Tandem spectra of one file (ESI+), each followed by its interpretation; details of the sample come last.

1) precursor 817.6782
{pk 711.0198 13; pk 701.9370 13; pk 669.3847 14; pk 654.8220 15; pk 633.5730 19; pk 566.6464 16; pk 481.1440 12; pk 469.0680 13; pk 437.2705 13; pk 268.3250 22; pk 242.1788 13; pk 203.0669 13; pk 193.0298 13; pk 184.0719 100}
Best ion formula, uncertain: C46H94N2O7P+. This scan alone may not settle the call. tR 380 s.

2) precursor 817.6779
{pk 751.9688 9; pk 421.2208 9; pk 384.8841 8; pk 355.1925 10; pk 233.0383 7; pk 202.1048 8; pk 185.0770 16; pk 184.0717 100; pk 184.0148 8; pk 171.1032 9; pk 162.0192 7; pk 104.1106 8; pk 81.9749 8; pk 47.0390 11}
Tentatively the lipid PC O-38:2 (C46H90NO7P, [M+NH4]+). tR 424 s.
Fragment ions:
  184.0148: C7H7NO3P+

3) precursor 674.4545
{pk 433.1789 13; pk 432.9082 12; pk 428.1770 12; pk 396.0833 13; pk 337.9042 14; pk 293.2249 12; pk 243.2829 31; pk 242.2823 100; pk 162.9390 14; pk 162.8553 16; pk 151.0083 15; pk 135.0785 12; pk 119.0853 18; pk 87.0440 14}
By mass alone: 119.0853 C9H11+, 87.0440 C4H7O2+. tR 430 s.

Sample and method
Acquired on: maXis
Study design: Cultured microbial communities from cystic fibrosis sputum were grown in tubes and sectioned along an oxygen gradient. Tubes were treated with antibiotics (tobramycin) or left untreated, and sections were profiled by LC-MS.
Run type: blank
Project: 3D WinCF Tubes
MassIVE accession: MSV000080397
